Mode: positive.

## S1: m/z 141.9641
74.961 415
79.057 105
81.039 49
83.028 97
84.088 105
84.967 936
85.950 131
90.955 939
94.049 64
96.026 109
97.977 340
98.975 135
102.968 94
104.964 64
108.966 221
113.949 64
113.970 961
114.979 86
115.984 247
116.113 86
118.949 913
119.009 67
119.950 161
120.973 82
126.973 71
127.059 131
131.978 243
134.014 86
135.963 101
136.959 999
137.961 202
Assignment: Reads as inorganic or metal-containing ion. Estimated probability 0.80. It comes off at 10.1 min.

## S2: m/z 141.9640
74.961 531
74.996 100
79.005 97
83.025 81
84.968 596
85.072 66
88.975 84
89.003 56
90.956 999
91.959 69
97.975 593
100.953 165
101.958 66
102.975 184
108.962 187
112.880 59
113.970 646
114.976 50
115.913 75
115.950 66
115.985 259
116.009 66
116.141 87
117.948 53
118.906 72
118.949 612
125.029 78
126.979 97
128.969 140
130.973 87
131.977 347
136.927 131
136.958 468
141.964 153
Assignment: Reads as inorganic or metal-containing ion. Estimated probability 0.80. It comes off at 10.2 min.

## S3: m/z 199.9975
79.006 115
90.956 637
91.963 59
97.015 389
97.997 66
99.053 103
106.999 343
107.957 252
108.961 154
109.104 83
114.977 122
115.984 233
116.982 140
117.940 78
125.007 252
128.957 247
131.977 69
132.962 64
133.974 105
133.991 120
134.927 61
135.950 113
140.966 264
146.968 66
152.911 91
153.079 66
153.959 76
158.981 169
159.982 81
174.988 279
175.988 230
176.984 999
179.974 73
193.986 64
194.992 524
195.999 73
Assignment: Reads as inorganic or metal-containing ion. Estimated probability 0.80. It comes off at 10.2 min.

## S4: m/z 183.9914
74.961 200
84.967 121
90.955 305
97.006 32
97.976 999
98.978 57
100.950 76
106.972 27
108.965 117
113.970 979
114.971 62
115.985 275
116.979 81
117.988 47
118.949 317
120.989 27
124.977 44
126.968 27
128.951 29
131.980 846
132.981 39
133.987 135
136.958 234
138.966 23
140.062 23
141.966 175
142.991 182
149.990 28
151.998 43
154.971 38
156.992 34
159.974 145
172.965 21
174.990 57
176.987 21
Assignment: Reads as inorganic or metal-containing ion. Estimated probability 0.80. It comes off at 10.2 min.

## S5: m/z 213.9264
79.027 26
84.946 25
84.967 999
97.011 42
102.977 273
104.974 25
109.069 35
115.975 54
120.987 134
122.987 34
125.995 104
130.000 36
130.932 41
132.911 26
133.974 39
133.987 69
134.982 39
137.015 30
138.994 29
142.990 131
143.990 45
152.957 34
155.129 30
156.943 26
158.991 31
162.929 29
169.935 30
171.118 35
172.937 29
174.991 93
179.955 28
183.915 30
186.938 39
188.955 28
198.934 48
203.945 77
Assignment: Reads as inorganic or metal-containing ion. A better scan would help confirm this. Estimated probability 0.78. It comes off at 10.2 min.

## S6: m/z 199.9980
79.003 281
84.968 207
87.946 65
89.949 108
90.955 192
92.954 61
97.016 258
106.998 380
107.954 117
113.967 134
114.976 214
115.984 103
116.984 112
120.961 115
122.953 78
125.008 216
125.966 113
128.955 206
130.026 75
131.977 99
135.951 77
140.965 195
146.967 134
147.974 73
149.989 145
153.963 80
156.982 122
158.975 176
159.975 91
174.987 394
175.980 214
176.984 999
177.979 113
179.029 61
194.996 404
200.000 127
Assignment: Reads as inorganic or metal-containing ion. A better scan would help confirm this. Estimated probability 0.78. It comes off at 10.2 min.

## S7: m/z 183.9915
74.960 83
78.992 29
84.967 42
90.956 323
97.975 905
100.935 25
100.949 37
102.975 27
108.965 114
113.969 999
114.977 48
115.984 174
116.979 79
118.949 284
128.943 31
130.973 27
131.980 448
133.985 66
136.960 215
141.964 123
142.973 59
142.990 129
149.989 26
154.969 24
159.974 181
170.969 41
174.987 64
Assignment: Reads as inorganic or metal-containing ion. Estimated probability 0.80. It comes off at 10.2 min.

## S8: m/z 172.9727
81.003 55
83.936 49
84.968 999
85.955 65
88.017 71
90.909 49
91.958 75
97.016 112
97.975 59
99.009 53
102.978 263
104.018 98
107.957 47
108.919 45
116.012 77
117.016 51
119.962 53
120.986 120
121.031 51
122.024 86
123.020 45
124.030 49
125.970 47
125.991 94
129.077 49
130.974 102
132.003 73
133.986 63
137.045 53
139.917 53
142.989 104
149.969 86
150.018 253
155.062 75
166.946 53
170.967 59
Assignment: Reads as inorganic or metal-containing ion. A better scan would help confirm this. Estimated probability 0.78. It comes off at 10.2 min.

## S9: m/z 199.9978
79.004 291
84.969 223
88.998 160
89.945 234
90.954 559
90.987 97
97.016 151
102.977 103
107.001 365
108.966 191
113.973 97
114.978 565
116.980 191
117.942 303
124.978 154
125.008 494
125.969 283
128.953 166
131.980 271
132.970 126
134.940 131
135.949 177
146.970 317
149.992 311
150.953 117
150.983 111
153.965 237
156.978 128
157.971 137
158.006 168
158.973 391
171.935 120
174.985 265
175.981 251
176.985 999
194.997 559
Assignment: Reads as inorganic or metal-containing ion. Estimated probability 0.80. It comes off at 10.2 min.

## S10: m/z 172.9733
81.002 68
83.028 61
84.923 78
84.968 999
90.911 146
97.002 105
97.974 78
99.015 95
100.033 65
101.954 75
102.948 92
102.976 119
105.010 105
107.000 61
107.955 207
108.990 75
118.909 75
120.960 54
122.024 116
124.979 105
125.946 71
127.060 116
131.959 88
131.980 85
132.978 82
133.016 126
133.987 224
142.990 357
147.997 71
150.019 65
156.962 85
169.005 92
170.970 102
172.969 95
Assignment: Reads as inorganic or metal-containing ion. A better scan would help confirm this. Estimated probability 0.78. It comes off at 10.2 min.

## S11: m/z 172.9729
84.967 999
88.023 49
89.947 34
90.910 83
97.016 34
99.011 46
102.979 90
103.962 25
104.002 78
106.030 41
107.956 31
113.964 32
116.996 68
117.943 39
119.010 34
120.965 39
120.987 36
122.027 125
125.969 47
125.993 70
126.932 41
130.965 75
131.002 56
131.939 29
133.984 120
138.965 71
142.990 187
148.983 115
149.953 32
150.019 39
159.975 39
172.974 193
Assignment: Reads as inorganic or metal-containing ion. A better scan would help confirm this. Estimated probability 0.78. It comes off at 10.3 min.

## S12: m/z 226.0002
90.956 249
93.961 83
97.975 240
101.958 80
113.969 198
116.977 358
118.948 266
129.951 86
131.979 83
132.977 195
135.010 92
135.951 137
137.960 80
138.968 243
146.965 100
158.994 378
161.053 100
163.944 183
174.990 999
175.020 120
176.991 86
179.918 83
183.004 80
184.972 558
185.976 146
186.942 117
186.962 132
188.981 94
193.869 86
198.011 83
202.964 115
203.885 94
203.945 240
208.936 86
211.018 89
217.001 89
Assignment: Ranked ion formulas (unconfirmed): C9H8NO2S2+ 0.50. It comes off at 10.3 min.

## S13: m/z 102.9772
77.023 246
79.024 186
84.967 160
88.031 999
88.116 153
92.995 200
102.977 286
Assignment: Neutral losses: H2O to 84.967. It comes off at 10.3 min.

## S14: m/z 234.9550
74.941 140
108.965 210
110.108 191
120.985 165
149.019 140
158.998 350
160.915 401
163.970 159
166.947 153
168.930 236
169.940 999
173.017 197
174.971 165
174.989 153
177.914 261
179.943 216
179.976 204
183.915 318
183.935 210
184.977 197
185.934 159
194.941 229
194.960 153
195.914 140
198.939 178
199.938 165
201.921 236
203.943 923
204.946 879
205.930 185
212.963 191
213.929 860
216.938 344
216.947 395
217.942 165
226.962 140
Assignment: Neutral losses: H2O to 216.947, CH2O to 204.946. It comes off at 10.4 min.

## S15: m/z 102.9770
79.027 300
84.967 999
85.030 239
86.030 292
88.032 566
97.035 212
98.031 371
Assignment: Neutral losses: H2O to 84.967. It comes off at 10.4 min.

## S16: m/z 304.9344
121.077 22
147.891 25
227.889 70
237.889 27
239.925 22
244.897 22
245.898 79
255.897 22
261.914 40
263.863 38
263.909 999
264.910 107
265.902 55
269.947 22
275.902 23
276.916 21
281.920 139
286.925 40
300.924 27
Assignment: Reads as inorganic or metal-containing ion. Estimated probability 0.80. It comes off at 10.4 min.

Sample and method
Instrument: impact
Study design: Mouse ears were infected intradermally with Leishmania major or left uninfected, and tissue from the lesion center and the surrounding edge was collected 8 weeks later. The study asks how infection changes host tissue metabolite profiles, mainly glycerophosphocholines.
Method: organic extract, LC-MS positive
Run type: pooled QC
Title: Leishmania major ear infection Apr 2017
Keywords: cutaneous leishmaniasis, ear
